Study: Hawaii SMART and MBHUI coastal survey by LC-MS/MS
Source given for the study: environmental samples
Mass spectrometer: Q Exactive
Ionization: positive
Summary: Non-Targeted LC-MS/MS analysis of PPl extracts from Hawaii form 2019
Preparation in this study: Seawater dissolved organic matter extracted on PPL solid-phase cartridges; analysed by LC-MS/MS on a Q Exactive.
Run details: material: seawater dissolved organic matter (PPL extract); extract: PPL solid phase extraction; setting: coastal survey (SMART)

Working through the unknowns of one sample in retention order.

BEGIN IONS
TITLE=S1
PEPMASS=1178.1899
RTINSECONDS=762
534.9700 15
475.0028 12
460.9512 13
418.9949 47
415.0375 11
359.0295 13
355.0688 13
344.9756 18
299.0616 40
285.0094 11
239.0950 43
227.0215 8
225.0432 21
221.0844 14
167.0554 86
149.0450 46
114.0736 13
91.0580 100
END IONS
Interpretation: Likely siloxane background ion. Confidence 0.95.

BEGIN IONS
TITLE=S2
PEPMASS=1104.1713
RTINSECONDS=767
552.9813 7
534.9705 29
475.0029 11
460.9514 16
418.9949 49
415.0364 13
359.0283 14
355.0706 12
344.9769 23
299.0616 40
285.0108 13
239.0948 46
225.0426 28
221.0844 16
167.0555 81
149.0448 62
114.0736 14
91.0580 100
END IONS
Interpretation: Likely siloxane background ion. Confidence 0.95.

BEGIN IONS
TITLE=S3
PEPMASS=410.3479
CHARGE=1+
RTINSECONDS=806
393.3209 13 C21H45O6+ loss of NH3
287.2614 4
229.2164 13
220.9383 4
177.1122 10
141.1638 8 C10H21+
133.0858 18
131.1067 11 C7H15O2+
129.9476 4
103.0757 4 C5H11O2+
99.1175 6 C7H15+
89.0603 100
87.0812 5 C5H11O+
87.0447 10 C4H7O2+
85.1018 58 C6H13+
83.0861 9 C6H11+
82.9454 5
80.9486 5
END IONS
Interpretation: Tentatively 2-[2-[2-[2-(2-undecoxyethoxy)ethoxy]ethoxy]ethoxy]ethanol, CCCCCCCCCCCOCCOCCOCCOCCOCCO or a related isomer (C21H44O6, [M+NH4]+). Likely class: Organooxygen compounds. Confidence 0.51.

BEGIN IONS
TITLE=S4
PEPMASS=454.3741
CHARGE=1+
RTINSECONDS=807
437.3483 10 C23H49O7+ loss of NH3
436.6699 5
287.2592 6
273.2431 10
235.0311 5
229.2167 12 C14H29O2+
185.1903 7 C12H25O+
177.1115 8
133.0859 25 C6H13O3+
131.1067 10 C7H15O2+
131.0709 7 C6H11O3+
117.0911 6 C6H13O2+
103.0759 7 C5H11O2+
89.0603 100 C4H9O2+
87.0813 6 C5H11O+
87.0447 10 C4H7O2+
85.1018 62 C6H13+
83.0861 11 C6H11+
END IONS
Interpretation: Tentatively CCCCCCCCCCCOCCOCCOCCOCCOCCOCCO or a related isomer (C23H48O7, [M+NH4]+). Likely class: Organooxygen compounds. Confidence 0.51.

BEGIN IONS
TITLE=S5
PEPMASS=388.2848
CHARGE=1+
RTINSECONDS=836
388.2850 100 C24H38NO3+ (precursor)
370.2737 17
344.2962 2 C23H38NO+ loss of CO2
330.3211 1
326.2845 10 C23H36N+ loss of CH2O3
313.6731 1
276.9551 1
192.1751 1 C13H22N+ loss of C11H16O3
178.1592 2 C12H20N+
165.1515 2
164.1438 3 C11H18N+
162.1281 1 C11H16N+
150.1279 3 C10H16N+
138.1284 2 C9H16N+
125.1209 1
112.1124 2 C7H14N+
105.0702 1 C8H9+
95.0858 1 C7H11+
END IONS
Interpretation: Composition C24H38NO3+; not identified further. Confidence 0.98.
